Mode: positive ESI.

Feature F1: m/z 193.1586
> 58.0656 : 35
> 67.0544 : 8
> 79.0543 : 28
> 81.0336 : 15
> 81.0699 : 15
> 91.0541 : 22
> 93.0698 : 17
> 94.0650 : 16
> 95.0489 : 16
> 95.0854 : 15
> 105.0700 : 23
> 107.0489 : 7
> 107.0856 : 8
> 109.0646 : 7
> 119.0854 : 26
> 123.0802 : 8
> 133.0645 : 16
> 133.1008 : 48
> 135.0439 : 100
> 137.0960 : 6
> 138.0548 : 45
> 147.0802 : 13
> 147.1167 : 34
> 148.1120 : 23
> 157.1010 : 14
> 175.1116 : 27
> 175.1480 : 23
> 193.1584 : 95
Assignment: The ion is C13H21O+. tR 227 s.

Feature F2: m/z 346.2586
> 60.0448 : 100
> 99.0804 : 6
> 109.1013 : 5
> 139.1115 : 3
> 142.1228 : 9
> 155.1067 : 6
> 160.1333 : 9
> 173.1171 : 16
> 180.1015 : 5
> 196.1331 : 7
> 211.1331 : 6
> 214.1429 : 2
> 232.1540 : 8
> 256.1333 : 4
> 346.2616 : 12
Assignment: Tentative composition C18H36NO5+. A better scan would help confirm this. tR 225 s.
Peaks: 60.0448 C2H6NO+; 99.0804 C6H11O+; 109.1013 C8H13+; 142.1228 C8H16NO+; 155.1067 C9H15O2+ (loss of C9H21NO3); 160.1333 C8H18NO2+ (loss of C10H18O3); 173.1171 C9H17O3+ (loss of C9H19NO2); 180.1015 C10H14NO2+ (loss of C8H22O3); 232.1540 C11H22NO4+ (loss of C7H14O); 346.2616 precursor

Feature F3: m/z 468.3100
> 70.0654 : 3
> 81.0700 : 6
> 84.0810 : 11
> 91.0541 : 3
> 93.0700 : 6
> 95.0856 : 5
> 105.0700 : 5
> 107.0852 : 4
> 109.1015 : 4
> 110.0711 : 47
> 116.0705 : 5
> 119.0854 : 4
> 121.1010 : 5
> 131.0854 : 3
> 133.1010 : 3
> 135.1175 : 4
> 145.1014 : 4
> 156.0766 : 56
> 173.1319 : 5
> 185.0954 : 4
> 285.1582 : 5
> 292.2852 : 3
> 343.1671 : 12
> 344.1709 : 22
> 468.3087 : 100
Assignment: Tentative composition C29H42NO4+. A better scan would help confirm this. tR 230 s.

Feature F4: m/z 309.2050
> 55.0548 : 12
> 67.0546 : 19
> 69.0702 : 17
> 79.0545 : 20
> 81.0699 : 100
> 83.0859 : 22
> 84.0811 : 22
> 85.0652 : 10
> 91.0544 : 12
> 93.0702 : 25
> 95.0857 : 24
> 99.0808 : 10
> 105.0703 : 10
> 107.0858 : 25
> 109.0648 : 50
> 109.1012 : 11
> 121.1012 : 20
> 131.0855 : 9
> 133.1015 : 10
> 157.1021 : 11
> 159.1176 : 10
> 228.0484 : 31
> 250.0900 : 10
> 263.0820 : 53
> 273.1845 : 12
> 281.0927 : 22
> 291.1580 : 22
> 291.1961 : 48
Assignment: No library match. Formula: undetermined. Precursor loses 2 H2O to 273.1845. Low-mass fragments fit 133.1015 C10H13+, 131.0855 C10H11+, 121.1012 C9H13+, 109.1012 C8H13+, 109.0648 C7H9O+, 107.0858 C8H11+, 105.0703 C8H9+, 99.0808 C6H11O+, 95.0857 C7H11+, 93.0702 C7H9+, 91.0544 C7H7+, 85.0652 C5H9O+, 84.0811 C5H10N+, 83.0859 C6H11+, 81.0699 C6H9+, 79.0545 C6H7+, 69.0702 C5H9+, 67.0546 C5H7+, 55.0548 C4H7+. tR 229 s.

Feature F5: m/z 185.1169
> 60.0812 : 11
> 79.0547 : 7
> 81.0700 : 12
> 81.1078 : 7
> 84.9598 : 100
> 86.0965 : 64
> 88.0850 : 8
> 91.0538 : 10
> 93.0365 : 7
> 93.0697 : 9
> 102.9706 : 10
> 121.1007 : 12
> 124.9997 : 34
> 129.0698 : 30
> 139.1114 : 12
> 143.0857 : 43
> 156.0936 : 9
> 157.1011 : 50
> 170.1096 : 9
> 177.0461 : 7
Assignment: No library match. Formula: undetermined. Precursor loses CH2O2 to 139.1114, CH2O2 + H2O to 121.1007. Low-mass fragments fit 139.1114 C9H15O+, 121.1007 C9H13+, 93.0697 C7H9+, 81.0700 C6H9+, 79.0547 C6H7+, 60.0812 C3H10N+. tR 224 s.

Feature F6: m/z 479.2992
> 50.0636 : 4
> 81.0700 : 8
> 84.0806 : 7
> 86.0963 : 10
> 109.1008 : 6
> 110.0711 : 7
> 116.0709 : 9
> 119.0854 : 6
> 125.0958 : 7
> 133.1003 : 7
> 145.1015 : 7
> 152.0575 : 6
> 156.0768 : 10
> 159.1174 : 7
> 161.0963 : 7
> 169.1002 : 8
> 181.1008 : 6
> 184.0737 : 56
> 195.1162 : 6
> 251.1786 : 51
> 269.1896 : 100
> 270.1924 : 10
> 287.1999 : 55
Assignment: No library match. Formula: undetermined. Low-mass fragments fit 156.0768 C6H10N3O2+, 145.1015 C11H13+, 125.0958 C8H13O+, 119.0854 C9H11+, 116.0709 C5H10NO2+, 110.0711 C5H8N3+, 109.1008 C8H13+, 86.0963 C5H12N+, 84.0806 C5H10N+, 81.0700 C6H9+. tR 227 s.

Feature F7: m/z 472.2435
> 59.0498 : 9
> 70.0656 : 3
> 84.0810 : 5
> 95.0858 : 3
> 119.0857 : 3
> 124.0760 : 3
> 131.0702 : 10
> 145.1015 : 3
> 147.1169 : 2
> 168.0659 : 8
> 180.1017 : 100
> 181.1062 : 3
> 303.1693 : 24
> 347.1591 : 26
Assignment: Tentative composition C25H34N3O6+. Another ion of the same compound would help confirm this. tR 227 s.
Peaks: 59.0498 C3H7O+; 84.0810 C5H10N+; 131.0702 C6H11O3+; 168.0659 C8H10NO3+; 180.1017 C10H14NO2+; 303.1693 C17H23N2O3+ (loss of C8H11NO3); 347.1591 C18H23N2O5+ (loss of C7H11NO)

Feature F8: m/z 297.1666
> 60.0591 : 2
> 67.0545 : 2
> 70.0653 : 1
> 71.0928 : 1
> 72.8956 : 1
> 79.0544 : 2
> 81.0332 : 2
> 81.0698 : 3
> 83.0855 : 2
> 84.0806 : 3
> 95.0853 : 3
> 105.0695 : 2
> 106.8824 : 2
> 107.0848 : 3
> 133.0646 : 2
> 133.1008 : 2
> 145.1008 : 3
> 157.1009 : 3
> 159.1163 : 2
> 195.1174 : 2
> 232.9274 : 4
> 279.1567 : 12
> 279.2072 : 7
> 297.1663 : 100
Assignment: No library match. Formula: undetermined. Precursor loses H2O to 279.1567. Low-mass fragments fit 159.1163 C12H15+, 157.1009 C12H13+, 145.1008 C11H13+, 133.1008 C10H13+, 107.0848 C8H11+, 105.0695 C8H9+, 95.0853 C7H11+, 84.0806 C5H10N+, 83.0855 C6H11+, 81.0698 C6H9+, 81.0332 C5H5O+, 79.0544 C6H7+, 70.0653 C4H8N+, 67.0545 C5H7+. tR 224 s.

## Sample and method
Species: Mus musculus
Acquired on: Q Exactive
This injection: time: post stress; sleep: sleep deprivation; latitude and longitude as deposited: 42.06 N, 87.67 W; treatment: MV; strain: C57BL/6N; method: C18 reverse phase, positive mode, Q Exactive; material: stool; extract: methanol-water (1:1)
Title: ONR Primary - Stool
Keywords: sleep, GNPS, ONR, Stool, Metabolomics
